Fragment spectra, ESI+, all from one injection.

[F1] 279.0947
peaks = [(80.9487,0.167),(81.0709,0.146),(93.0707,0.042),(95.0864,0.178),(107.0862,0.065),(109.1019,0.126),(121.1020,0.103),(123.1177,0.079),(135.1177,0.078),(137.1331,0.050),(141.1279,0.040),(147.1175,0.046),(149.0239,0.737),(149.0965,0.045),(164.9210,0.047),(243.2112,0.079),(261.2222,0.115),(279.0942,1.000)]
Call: Low-mass fragments fit 95.0864 C7H11+, 93.0707 C7H9+, 81.0709 C6H9+. The spectrum may be mixed. RT = 4.0 min Collision energy 25.

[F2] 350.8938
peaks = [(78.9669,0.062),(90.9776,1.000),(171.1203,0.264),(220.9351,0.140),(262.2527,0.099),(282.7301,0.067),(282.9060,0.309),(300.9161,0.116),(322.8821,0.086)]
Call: Likely inorganic or metal-containing ion. (p = 0.80). RT = 4.0 min Collision energy 25.

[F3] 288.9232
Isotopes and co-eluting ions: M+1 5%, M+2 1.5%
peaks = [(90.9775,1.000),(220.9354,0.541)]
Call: Likely inorganic or metal-containing ion. (p = 0.65). RT = 4.0 min Collision energy 25.

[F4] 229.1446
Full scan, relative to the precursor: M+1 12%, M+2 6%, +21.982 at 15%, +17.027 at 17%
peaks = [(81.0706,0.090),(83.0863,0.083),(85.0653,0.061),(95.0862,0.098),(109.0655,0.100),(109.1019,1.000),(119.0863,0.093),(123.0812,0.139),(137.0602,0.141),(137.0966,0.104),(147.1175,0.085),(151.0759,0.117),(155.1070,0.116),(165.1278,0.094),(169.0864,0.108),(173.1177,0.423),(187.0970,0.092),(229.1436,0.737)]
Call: Low-mass fragments fit 123.0812 C8H11O+, 109.1019 C8H13+, 109.0655 C7H9O+, 95.0862 C7H11+, 85.0653 C5H9O+, 83.0863 C6H11+, 81.0706 C6H9+. RT = 4.0 min Collision energy 25.

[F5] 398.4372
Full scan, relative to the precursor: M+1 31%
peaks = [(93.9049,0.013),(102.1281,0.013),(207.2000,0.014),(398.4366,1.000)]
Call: Best ion formula, uncertain: C26H56NO+. RT = 4.0 min Collision energy 25.

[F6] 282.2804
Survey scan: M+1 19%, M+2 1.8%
peaks = [(81.0708,0.086,"C6H9+"),(83.0864,0.158,"C6H11+"),(95.0863,0.119,"C7H11+"),(97.1019,0.186,"C7H13+"),(100.0764,0.066,"C5H10NO+"),(109.1020,0.086,"C8H13+"),(111.0812,0.055,"C7H11O+"),(111.1174,0.105,"C8H15+"),(114.0920,0.099,"C6H12NO+"),(121.1018,0.076,"C9H13+"),(123.1175,0.056,"C9H15+"),(128.1075,0.062,"C7H14NO+"),(135.1172,0.121,"C10H15+"),(149.1331,0.094,"C11H17+"),(163.1486,0.067),(247.2428,0.302),(265.2531,0.289),(282.2798,1.000,"precursor")]
Call: The ion is C18H36NO+. Class: Fatty Acyls. (p = 1.00). RT = 4.0 min Collision energy 25.

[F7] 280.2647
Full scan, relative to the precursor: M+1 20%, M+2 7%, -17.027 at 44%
peaks = [(81.0708,0.316,"C6H9+"),(83.0862,0.150,"C6H11+"),(95.0865,0.291,"C7H11+"),(97.1020,0.135,"C7H13+"),(109.1018,0.232,"C8H13+"),(121.1018,0.109,"C9H13+"),(123.1174,0.167,"C9H15+"),(133.1022,0.106,"C10H13+"),(135.1177,0.117,"C10H15+"),(137.1332,0.103,"C10H17+"),(149.0232,0.163),(149.1334,0.128,"C11H17+"),(150.0274,0.203),(163.1492,0.104,"C12H19+"),(165.1648,0.123,"C12H21+"),(245.2272,0.480),(263.2375,0.812),(280.2648,1.000,"precursor")]
Call: The ion is C18H34NO+. (p = 1.00). RT = 4.0 min Collision energy 25.

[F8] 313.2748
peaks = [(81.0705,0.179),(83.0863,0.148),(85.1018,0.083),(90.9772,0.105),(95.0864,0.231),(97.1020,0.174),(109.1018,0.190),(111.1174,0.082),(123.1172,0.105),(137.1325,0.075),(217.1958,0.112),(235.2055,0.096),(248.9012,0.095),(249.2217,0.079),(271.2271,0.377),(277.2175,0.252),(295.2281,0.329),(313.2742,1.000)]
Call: Low-mass fragments fit 123.1172 C9H15+, 111.1174 C8H15+, 109.1018 C8H13+, 97.1020 C7H13+, 95.0864 C7H11+, 85.1018 C6H13+, 83.0863 C6H11+, 81.0705 C6H9+. The spectrum may be mixed. RT = 4.0 min Collision energy 25.

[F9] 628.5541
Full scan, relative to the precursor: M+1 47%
peaks = [(89.0609,0.210),(95.0862,0.279,"C7H11+"),(110.9262,0.160),(133.0861,0.219),(137.1326,0.176,"C10H17+"),(163.0686,0.155),(223.0640,0.261),(285.0050,0.158),(313.2751,1.000,"C19H37O3+"),(337.2724,0.218),(355.0688,0.408),(355.2114,0.323),(355.2862,0.590,"C21H39O4+"),(392.0840,0.151),(447.2217,0.163),(575.5044,0.319),(593.5175,0.573,"C37H69O5+ loss of H2O + NH3")]
Call: Ion C37H74NO6+, likely [M+NH4]+ of C37H70O6; structure open. A better scan would help confirm this. (p = 0.91). RT = 4.0 min Collision energy 25.

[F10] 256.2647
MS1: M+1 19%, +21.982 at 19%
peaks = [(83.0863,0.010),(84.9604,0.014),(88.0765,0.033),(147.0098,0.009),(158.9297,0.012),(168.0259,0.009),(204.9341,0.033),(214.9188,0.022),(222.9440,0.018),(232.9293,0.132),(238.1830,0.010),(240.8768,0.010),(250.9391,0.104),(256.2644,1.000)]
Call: Likely inorganic or metal-containing ion. (p = 0.80). RT = 4.0 min Collision energy 25.

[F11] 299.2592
peaks = [(81.0709,0.906,"C6H9+"),(83.0866,0.893,"C6H11+"),(95.0866,1.000,"C7H11+"),(97.1022,0.827,"C7H13+"),(109.1020,0.713,"C8H13+"),(111.1179,0.405,"C8H15+"),(119.0862,0.357,"C9H11+"),(121.1018,0.444,"C9H13+"),(123.1173,0.576,"C9H15+"),(133.1020,0.343,"C10H13+"),(141.1282,0.332,"C9H17O+"),(147.1175,0.344,"C11H15+"),(175.1490,0.399),(245.2266,0.640),(249.1840,0.366),(257.1755,0.900),(263.2377,0.498),(299.2590,0.328,"precursor")]
Call: Ion C18H35O3+, likely [M+H]+ of C18H34O3; structure open. (p = 0.78) The spectrum may be mixed. RT = 4.1 min Collision energy 25.
Candidates for C18H34O3 [M+H]+, with the chance of each: FA 18:1+1O, CCCCCCCCC1OC1CCCCCCCC(=O)O (0.11); 10-Oxooctadecanoic acid, CCCCCCCCC(=O)CCCCCCCCC(=O)O (0.05); 12-Oxooctadecanoic acid, CCCCCCC(=O)CCCCCCCCCCC(=O)O (0.04); something else (0.80)

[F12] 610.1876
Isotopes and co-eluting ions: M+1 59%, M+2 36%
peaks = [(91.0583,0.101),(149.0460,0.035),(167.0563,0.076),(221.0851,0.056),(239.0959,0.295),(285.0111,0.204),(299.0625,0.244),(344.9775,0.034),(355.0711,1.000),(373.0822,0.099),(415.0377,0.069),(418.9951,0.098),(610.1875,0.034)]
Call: Likely siloxane background ion. (p = 0.95). RT = 4.1 min Collision energy 25.

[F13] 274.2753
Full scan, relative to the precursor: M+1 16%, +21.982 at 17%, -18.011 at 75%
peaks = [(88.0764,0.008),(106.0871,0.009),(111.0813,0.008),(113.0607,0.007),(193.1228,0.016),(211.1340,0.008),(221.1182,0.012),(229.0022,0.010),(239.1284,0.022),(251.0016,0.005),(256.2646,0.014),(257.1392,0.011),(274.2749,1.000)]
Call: Best ion formula, uncertain: C16H36NO2+. RT = 4.1 min Collision energy 25.

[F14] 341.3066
peaks = [(80.9488,0.185),(81.0705,0.426,"C6H9+"),(83.0862,0.256,"C6H11+"),(85.1018,0.187,"C6H13+"),(90.9775,0.338),(95.0861,0.464,"C7H11+"),(97.1018,0.401,"C7H13+"),(107.0859,0.191,"C8H11+"),(109.1018,0.433,"C8H13+"),(111.1175,0.228,"C8H15+"),(123.1176,0.262,"C9H15+"),(245.2273,0.312,"C18H29+ loss of C3H12O3"),(249.1854,0.244),(253.2531,0.199),(263.2373,0.356),(267.1973,0.213),(299.2590,0.987),(341.3062,1.000,"precursor")]
Call: Ion C21H41O3+, likely [M+H]+ of C21H40O3; structure open. (p = 0.83) The spectrum may be mixed. RT = 4.1 min Collision energy 25.

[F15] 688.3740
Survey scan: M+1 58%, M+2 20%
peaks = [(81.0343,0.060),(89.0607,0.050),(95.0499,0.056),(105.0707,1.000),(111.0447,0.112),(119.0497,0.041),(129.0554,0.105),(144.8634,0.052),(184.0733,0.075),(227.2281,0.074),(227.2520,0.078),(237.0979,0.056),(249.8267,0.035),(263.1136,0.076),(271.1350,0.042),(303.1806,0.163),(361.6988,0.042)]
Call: Low-mass fragments fit 111.0447 C6H7O2+, 105.0707 C8H9+, 95.0499 C6H7O+, 89.0607 C4H9O2+, 81.0343 C5H5O+. RT = 4.1 min Collision energy 25.

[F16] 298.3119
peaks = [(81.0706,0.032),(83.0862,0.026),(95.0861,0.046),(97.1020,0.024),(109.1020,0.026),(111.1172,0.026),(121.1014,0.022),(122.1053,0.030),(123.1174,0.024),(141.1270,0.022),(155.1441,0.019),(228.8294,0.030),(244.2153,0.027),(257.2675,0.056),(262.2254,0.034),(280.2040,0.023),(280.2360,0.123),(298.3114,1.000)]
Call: Best ion formula, uncertain: C19H40NO+. The spectrum may be mixed. RT = 4.1 min Collision energy 25.

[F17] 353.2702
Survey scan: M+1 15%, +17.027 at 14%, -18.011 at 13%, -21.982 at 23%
peaks = [(81.0708,0.394,"C6H9+"),(83.0863,0.215,"C6H11+"),(85.0661,0.167,"C5H9O+"),(90.9776,0.173),(95.0863,0.463,"C7H11+"),(97.1019,0.161,"C7H13+"),(109.1021,0.409,"C8H13+"),(121.1019,0.211,"C9H13+"),(123.1175,0.261,"C9H15+"),(135.1172,0.239,"C10H15+"),(183.1392,0.160,"C11H19O2+"),(233.2260,0.156),(243.2114,0.183),(261.2226,0.169,"C18H29O+ loss of C3H8O3"),(279.2332,0.338,"C18H31O2+ loss of C3H6O2"),(303.7032,0.163),(306.9110,0.139),(353.2728,1.000,"precursor")]
Call: Tentatively the lipid MG 18:3 (C21H36O4, [M+H]+). (p = 0.69). RT = 4.1 min Collision energy 25.

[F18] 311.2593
peaks = [(81.0707,0.423,"C6H9+"),(83.0861,0.166,"C6H11+"),(95.0864,0.570,"C7H11+"),(109.1019,0.264,"C8H13+"),(121.1019,0.351,"C9H13+"),(123.1176,0.171,"C9H15+"),(133.1023,0.174,"C10H13+"),(135.1177,0.283,"C10H15+"),(141.1280,0.267,"C9H17O+"),(147.1174,0.174,"C11H15+"),(164.9218,0.485),(247.2056,0.253),(257.1909,0.195),(265.2168,0.209),(275.2015,1.000),(279.2326,0.543),(293.2116,0.801),(311.2585,0.266,"precursor")]
Call: Best ion formula, uncertain: C19H35O3+. The call may need more than this one scan. (p = 0.79) The spectrum may be mixed. RT = 4.1 min Collision energy 25.

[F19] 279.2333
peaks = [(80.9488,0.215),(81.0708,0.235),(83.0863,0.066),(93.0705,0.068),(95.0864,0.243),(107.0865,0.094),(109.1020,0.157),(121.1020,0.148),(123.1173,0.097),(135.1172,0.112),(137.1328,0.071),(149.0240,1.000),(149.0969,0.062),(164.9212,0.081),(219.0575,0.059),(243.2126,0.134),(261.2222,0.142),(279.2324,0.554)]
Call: The ion is C18H31O2+. The spectrum may be mixed. RT = 4.1 min Collision energy 25.

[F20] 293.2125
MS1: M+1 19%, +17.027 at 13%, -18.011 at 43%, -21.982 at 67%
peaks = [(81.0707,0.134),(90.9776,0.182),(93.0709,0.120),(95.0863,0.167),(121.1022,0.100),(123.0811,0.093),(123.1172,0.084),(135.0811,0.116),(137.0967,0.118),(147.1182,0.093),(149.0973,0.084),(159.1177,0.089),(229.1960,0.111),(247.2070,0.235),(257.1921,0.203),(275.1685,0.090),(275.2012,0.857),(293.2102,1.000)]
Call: Neutral losses: 2 H2O to 257.1921, CH2O2 to 247.2070, CH2O2 + H2O to 229.1960. Low-mass fragments fit 159.1177 C12H15+, 149.0973 C10H13O+, 147.1182 C11H15+, 123.1172 C9H15+, 121.1022 C9H13+, 95.0863 C7H11+, 93.0709 C7H9+, 81.0707 C6H9+. RT = 4.1 min Collision energy 25.

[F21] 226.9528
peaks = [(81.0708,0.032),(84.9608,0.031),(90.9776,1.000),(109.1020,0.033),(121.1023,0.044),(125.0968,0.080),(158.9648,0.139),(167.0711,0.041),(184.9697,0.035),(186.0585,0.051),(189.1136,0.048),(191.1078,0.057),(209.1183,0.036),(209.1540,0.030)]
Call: Likely salt cluster ion: C3HO4F3Na3+. (p = 0.97) The spectrum may be mixed. RT = 4.1 min Collision energy 25.

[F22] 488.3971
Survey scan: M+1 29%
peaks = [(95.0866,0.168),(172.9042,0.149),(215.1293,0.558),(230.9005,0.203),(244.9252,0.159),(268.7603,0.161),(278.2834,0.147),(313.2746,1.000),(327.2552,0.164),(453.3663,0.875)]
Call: The ion is C27H54NO6+. A better scan would help confirm this. RT = 4.1 min Collision energy 25.

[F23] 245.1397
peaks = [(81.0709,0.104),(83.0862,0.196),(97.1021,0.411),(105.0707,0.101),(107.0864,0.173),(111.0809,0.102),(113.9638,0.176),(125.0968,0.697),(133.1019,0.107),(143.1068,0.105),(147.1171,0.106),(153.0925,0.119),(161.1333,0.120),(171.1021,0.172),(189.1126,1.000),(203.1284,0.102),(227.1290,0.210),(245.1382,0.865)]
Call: Low-mass fragments fit 153.0925 C9H13O2+, 107.0864 C8H11+, 97.1021 C7H13+, 83.0862 C6H11+, 81.0709 C6H9+. The spectrum may be mixed. RT = 4.1 min Collision energy 25.

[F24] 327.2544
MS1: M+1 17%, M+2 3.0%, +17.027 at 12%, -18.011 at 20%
peaks = [(81.0708,0.254,"C6H9+"),(83.0865,0.213,"C6H11+"),(95.0864,0.328,"C7H11+"),(97.1021,0.229,"C7H13+"),(98.9849,0.249),(109.1020,0.231,"C8H13+"),(111.1177,0.135,"C8H15+"),(123.1174,0.208,"C9H15+"),(129.0553,0.110,"C6H9O3+"),(137.1329,0.128,"C10H17+"),(161.1331,0.136,"C12H17+"),(207.2115,0.116,"C15H27+"),(217.1960,0.143,"C16H25+"),(225.2217,0.126),(235.2063,0.115),(271.2275,0.262),(295.2281,0.120,"C18H31O3+ loss of CH4O"),(327.2545,1.000,"precursor")]
Call: The ion is C19H35O4+. A better scan would help confirm this. (p = 0.95). RT = 4.1 min Collision energy 25.

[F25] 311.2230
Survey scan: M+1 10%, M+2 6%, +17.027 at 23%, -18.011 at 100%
peaks = [(81.0710,0.407,"C6H9+"),(93.0707,0.172,"C7H9+"),(95.0866,0.427,"C7H11+"),(107.0862,0.201,"C8H11+"),(109.1020,0.266,"C8H13+"),(121.1018,0.226,"C9H13+"),(123.1174,0.250,"C9H15+"),(133.1022,0.182,"C10H13+"),(135.1170,0.215,"C10H15+"),(141.1282,0.188,"C9H17O+"),(149.1336,0.215,"C11H17+"),(161.1324,0.191),(164.9212,0.429),(247.2051,0.252),(275.2007,1.000),(279.2339,0.415),(293.2119,0.863),(311.2236,0.173,"precursor")]
Call: The ion is C18H31O4+. (p = 1.00). RT = 4.1 min Collision energy 25.

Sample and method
Mass spectrometer: Thermo Q Exactive Plus Orbitrap
Method: positive mode, reversed phase C18
Run type: pooled QC
This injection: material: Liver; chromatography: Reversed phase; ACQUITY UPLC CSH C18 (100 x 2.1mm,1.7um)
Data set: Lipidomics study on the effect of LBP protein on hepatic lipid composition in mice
